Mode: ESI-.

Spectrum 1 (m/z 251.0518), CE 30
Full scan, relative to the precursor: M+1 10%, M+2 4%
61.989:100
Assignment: Best ion formula, uncertain: C10H12NaO6-. This ion alone may not settle the call. Some main peaks are unassigned, so the spectrum may be mixed. Retention time: 1.7 min.

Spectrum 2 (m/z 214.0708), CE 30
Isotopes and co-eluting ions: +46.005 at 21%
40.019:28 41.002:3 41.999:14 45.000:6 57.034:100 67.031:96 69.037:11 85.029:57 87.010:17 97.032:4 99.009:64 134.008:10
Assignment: Best ion formula, uncertain: C9H12NO5-. This ion alone may not settle the call. Retention time: 1.8 min.
Peak assignments: m/z 40.019 C2H2N-; m/z 41.999 CNO-; m/z 57.034 C3H5O-; m/z 85.029 C4H5O2-; m/z 87.010 C3H3O3-; m/z 99.009 C4H3O3-; m/z 134.008 C3H4NO5- (C6H8 lost)

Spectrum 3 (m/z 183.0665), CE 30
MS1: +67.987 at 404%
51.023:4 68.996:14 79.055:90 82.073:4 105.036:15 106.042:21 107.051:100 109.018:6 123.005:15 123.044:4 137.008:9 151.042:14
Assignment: Likely formula C9H12O4 ([M-H]-, ion C9H11O4-). Retention time: 1.8 min.
Peak assignments: m/z 51.023 C4H3-; m/z 79.055 C6H7-; m/z 107.051 C7H7O- (C2H4O3 lost); m/z 123.044 C7H7O2- (C2H4O2 lost)
Chance of each structure for C9H12O4 [M-H]-: COC(=O)C1CC=CCC1C(=O)O, p=0.15; something else, p=0.85

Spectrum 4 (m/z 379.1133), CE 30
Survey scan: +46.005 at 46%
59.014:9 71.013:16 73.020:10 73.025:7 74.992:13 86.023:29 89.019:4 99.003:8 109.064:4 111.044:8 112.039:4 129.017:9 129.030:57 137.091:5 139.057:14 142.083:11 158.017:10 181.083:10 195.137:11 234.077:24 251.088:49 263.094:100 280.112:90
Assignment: Fragments with one fitting formula: 71.013 C3H3O2-, 59.014 C2H3O2-. Formula: undetermined. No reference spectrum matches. Retention time: 1.8 min.

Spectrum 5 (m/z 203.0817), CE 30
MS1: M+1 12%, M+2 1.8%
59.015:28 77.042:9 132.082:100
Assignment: Best ion formula, uncertain: C11H11N2O2-. Retention time: 1.8 min.
Peak assignments: m/z 59.015 C2H3O2-; m/z 132.082 C9H10N- (C2HNO2 lost)

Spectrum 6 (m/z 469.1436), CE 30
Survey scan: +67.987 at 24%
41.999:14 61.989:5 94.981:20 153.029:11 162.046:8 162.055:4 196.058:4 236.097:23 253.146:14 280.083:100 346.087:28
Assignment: Formula candidates: C24H25N2O6S- 0.10. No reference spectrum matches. Retention time: 1.8 min.

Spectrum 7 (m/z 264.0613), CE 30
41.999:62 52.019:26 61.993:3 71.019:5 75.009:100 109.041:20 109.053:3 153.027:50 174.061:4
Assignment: Fragments with one fitting formula: 75.009 C2H3O3-, 52.019 C3H2N-. Formula candidates: C10H13F2NO3P- 0.10. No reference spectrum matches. Retention time: 1.8 min.

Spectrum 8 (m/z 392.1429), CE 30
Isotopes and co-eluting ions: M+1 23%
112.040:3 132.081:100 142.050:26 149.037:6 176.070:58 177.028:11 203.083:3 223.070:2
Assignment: Formula candidates: C18H22N3O7- 0.21. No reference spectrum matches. Retention time: 1.8 min.

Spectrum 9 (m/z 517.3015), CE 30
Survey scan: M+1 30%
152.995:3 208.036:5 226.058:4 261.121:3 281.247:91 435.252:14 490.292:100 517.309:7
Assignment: Mass differences fit HCN to 490.292. Formula candidates: C25H46N2O7P- 0.14; C27H41N4O6- 0.08. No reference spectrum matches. Retention time: 1.8 min.

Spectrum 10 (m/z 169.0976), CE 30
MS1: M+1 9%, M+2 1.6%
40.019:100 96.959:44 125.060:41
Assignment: Best ion formula, uncertain: C8H13N2O2-. Retention time: 1.8 min.
Peak assignments: m/z 40.019 C2H2N-; m/z 125.060 C7H9O2- (CH4N2 lost)

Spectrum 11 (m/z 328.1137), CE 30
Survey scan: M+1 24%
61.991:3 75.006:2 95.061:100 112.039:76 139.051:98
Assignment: Formula candidates: C13H18N3O7- 0.56. Top candidate: [M-H]- of C13H19N3O7. Assuming C13H18N3O7-: peaks explained: 139.051 C6H7N2O2-, 112.039 C5H6NO2-, 95.061 C5H7N2-. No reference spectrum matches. Retention time: 1.8 min.

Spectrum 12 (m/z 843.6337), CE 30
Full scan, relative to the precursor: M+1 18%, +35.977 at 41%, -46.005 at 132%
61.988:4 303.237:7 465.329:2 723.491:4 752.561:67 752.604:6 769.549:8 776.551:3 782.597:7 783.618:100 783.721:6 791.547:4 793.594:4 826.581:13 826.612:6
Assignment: Best ion formula, uncertain: C47H88NO11-. What was isolated is the M+1 isotope of that ion. Retention time: 1.9 min.

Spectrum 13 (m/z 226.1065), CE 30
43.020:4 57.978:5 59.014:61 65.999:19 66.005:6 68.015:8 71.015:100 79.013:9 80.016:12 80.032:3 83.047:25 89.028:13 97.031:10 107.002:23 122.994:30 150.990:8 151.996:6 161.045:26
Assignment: Formula candidates: C11H16NO4- 0.57. Top candidate: [M-H]- of C11H17NO4. Assuming C11H16NO4-: fragments: 97.031 C5H5O2-, 80.016 C4H2NO-, 71.015 C3H3O2-, 68.015 C3H2NO-, 65.999 C3NO-, 59.014 C2H3O2-, 43.020 C2H3O-. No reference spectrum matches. The spectrum may be mixed. Retention time: 1.9 min.

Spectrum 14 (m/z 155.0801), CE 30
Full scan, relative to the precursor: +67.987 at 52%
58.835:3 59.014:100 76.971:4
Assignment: The ion is C7H11N2O2-. Retention time: 1.9 min.
Peak assignments: m/z 59.014 C2H3O2- (C5H8N2 lost)

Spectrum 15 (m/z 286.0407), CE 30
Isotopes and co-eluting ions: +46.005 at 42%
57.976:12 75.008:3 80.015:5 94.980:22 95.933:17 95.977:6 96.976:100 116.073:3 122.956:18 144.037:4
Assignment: Fragments with one fitting formula: 80.015 C4H2NO-. Formula candidates: C10H13N3O3PS- 0.08. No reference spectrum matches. Retention time: 1.9 min.

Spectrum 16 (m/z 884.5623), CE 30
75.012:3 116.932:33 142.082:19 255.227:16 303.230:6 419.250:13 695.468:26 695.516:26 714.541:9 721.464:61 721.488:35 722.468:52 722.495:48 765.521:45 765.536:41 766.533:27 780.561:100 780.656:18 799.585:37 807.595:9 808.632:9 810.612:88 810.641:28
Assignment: Best ion formula, uncertain: C47H83NO12P-. This ion alone may not settle the call. Retention time: 1.9 min.

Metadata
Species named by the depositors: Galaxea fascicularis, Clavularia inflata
Instrument: ABI Sciex 6600 TripleTOF
Preparation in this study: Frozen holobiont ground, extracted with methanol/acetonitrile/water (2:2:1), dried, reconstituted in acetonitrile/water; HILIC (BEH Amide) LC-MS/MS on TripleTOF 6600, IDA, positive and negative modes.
Material: whole coral holobiont
Method: HILIC, negative mode
Time: 72 h
Treatment: control (27 °C)
Data set: Lineage-Specific Thermal Tolerance Mechanisms in Stony and Soft Corals: Insights from Photophysiology and Metabolomics
